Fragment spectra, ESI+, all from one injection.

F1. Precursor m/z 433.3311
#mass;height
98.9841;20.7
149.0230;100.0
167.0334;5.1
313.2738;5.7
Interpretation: Ion formula probably C27H45O4+. Estimated probability 0.87. It comes off at 43.5 min.
Fragment ions: 313.2738: C19H37O3+ | 167.0334: C8H7O4+ | 149.0230: C8H5O3+

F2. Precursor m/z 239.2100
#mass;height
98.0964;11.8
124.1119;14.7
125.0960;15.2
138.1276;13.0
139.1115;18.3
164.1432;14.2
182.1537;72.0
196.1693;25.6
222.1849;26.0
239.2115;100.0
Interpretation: C14H27N2O+; most likely C14H26N2O as [M+H]+. No structure assigned. Estimated probability 0.72. It comes off at 43.6 min.
Fragment ions: 239.2115: precursor | 222.1849: C14H24NO+ | 196.1693: C12H22NO+ | 182.1537: C11H20NO+ | 164.1432: C11H18N+ | 139.1115: C9H15O+ | 138.1276: C9H16N+ | 125.0960: C8H13O+ | 124.1119: C8H14N+ | 98.0964: C6H12N+

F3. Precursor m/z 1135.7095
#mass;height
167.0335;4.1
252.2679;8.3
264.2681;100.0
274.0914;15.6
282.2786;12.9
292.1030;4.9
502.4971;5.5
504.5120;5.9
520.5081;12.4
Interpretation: Tentatively GM3 d18:1/16:0, CCCCCCCCCCCCCC=CC(O)C(COC1OC(CO)C(OC2OC(CO)C(O)C(OC3(C(=O)O)CC(O)C(NC(C)=O)C(C(O)C(O)CO)O3)C2O)C(O)C1O)NC(=O)CCCCCCCCCCCCCCC or a related isomer (C57H104N2O21, [M+H-H2O]+). Class: Sphingolipids. Estimated probability 0.51. It comes off at 43.9 min.
Fragment ions: 504.5120: C34H66NO+ | 502.4971: C34H64NO+ | 292.1030: C11H18NO8+ | 282.2786: C18H36NO+ | 274.0914: C11H16NO7+ | 264.2681: C18H34N+ | 252.2679: C17H34N+ | 167.0335: C8H7O4+
Candidates for C57H104N2O21 [M+H-H2O]+, with the chance of each: GM3 d18:1/16:0, CCCCCCCCCCCCCC=CC(O)C(COC1OC(CO)C(OC2OC(CO)C(O)C(OC3(C(=O)O)CC(O)C(NC(C)=O)C(C(O)C(O)CO)O3)C2O)C(O)C1O)NC(=O)CCCCCCCCCCCCCCC: 0.25 | other: 0.75

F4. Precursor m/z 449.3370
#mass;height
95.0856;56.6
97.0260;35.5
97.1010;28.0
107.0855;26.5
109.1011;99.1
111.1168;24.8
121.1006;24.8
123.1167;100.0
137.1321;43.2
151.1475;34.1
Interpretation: Candidate ion formulas, none certain: C26H45N2O4+ 0.57. Top candidate: [M+H]+ of C26H44N2O4. If C26H45N2O4+: peaks explained: 151.1475 C11H19+, 137.1321 C10H17+, 123.1167 C9H15+, 121.1006 C9H13+, 111.1168 C8H15+, 109.1011 C8H13+, 107.0855 C8H11+, 97.1010 C7H13+, 95.0856 C7H11+. It comes off at 44.3 min.

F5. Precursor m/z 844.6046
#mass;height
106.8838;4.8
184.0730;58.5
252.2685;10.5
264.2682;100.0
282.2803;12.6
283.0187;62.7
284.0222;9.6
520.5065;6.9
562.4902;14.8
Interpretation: Ion formula probably C46H87NO10P+. Estimated probability 0.79. It comes off at 44.3 min.
Fragment ions: 520.5065: C34H66NO2+ | 264.2682: C18H34N+ | 252.2685: C17H34N+ | 184.0730: C5H15NO4P+

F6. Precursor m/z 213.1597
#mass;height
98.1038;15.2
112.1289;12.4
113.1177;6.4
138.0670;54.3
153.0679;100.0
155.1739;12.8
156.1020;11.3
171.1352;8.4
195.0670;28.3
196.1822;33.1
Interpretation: Ion formula C11H21N2O2+; adduct and structure open. A better scan would help confirm this. Much of the strong signal is not assigned to this ion. It comes off at 44.4 min.

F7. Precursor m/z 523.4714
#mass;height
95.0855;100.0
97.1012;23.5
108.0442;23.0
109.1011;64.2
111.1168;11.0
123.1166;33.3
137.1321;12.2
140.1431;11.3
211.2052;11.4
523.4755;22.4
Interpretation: Ion formula probably C33H63O4+. It comes off at 44.5 min.
Fragment ions: 523.4755: precursor | 211.2052: C14H27O+ | 137.1321: C10H17+ | 123.1166: C9H15+ | 111.1168: C8H15+ | 109.1011: C8H13+ | 97.1012: C7H13+ | 95.0855: C7H11+

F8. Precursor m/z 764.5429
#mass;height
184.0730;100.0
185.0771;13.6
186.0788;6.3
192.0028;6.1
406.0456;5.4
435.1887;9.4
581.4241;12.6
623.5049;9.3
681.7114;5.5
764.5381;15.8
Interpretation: Likely the lipid PS 34:0 (C40H78NO10P, [M+H]+). Estimated probability 0.77. It comes off at 44.6 min.
Fragment ions: 764.5381: precursor | 184.0730: C5H15NO4P+

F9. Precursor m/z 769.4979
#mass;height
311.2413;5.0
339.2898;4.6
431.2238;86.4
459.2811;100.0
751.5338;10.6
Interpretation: Ion formula probably C40H75NaO10P+. Another ion of the same compound would help confirm this. It comes off at 44.6 min.

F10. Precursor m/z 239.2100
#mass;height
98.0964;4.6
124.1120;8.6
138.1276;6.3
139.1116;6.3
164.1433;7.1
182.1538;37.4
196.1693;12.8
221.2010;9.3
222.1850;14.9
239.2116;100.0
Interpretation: C14H27N2O+; most likely C14H26N2O as [M+H]+. No structure assigned. Estimated probability 0.72. It comes off at 44.7 min.
Fragment ions: 239.2116: precursor | 222.1850: C14H24NO+ | 221.2010: C14H25N2+ | 196.1693: C12H22NO+ | 182.1538: C11H20NO+ | 164.1433: C11H18N+ | 139.1116: C9H15O+ | 138.1276: C9H16N+ | 124.1120: C8H14N+ | 98.0964: C6H12N+

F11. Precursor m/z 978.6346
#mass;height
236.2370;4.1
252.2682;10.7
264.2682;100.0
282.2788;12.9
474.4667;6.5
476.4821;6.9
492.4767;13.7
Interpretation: Tentatively iGb3Cer d18:1/14:0, CCCCCCCCCCCCCC=CC(O)C(COC1OC(CO)C(OC2OC(CO)C(O)C(OC3OC(CO)C(O)C(O)C3O)C2O)C(O)C1O)NC(=O)CCCCCCCCCCCCC or a related isomer (C50H93NO18, [M+H-H2O]+). Class: Sphingolipids. Estimated probability 0.53. It comes off at 45.0 min.
Fragment ions: 492.4767: C32H62NO2+ | 476.4821: C32H62NO+ | 474.4667: C32H60NO+ | 282.2788: C18H36NO+ | 264.2682: C18H34N+ | 252.2682: C17H34N+ | 236.2370: C16H30N+
Candidates for C50H93NO18 [M+H-H2O]+, with the chance of each: CCCCCCCCCCCCCC=CC(O)C(COC1OC(CO)C(OC2OC(CO)C(OC3OC(CO)C(O)C(O)C3O)C(O)C2O)C(O)C1O)NC(=O)CCCCCCCCCCCCC: 0.24 | iGb3Cer d18:1/14:0, CCCCCCCCCCCCCC=CC(O)C(COC1OC(CO)C(OC2OC(CO)C(O)C(OC3OC(CO)C(O)C(O)C3O)C2O)C(O)C1O)NC(=O)CCCCCCCCCCCCC: 0.14 | other: 0.62

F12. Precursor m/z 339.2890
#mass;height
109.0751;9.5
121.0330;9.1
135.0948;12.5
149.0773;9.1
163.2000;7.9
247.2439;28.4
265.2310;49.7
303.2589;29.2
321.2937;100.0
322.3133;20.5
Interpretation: Ion formula C21H39O3+; adduct and structure open. A better scan would help confirm this. Much of the strong signal is not assigned to this ion. It comes off at 45.3 min.

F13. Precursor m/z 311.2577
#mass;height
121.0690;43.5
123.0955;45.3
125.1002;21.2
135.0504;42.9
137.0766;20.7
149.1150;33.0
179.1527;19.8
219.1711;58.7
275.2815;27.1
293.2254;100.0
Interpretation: Ion formula probably C19H35O3+. Much of the strong signal is not assigned to this ion. It comes off at 45.4 min.

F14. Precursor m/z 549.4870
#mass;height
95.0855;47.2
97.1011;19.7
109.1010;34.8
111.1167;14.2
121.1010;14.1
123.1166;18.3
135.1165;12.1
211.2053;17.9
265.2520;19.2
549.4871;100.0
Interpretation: C35H65O4+; most likely C35H66O5 as [M+H-H2O]+. No structure assigned. Class: Glycerolipids. Estimated probability 0.89. It comes off at 45.4 min.
Fragment ions: 549.4871: precursor | 265.2520: C18H33O+ | 211.2053: C14H27O+ | 135.1165: C10H15+ | 123.1166: C9H15+ | 121.1010: C9H13+ | 111.1167: C8H15+ | 109.1010: C8H13+ | 97.1011: C7H13+ | 95.0855: C7H11+

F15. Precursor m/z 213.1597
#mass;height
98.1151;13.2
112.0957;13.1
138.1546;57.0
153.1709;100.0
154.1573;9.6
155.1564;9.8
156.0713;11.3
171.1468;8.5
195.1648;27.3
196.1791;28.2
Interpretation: Ion formula C11H21N2O2+; adduct and structure open. A better scan would help confirm this. Much of the strong signal is not assigned to this ion. It comes off at 45.7 min.

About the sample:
Organism: Homo sapiens
MS platform: LTQ Orbitrap Velos
Preparation in this study: MPLEx chloroform/methanol extraction; lipid (organic) phase analysed by LC-MS/MS on LTQ Orbitrap Velos, positive mode, HSS T3 column.
Material: primary human airway epithelial cells
Treatment: icMERS-CoV infection
Method: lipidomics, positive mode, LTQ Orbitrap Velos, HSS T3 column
Time: 0 h
Extract: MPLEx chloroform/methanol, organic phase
Study: Primary human airway epithelial cells lipidome response to an icMERS coronavirus
Tags: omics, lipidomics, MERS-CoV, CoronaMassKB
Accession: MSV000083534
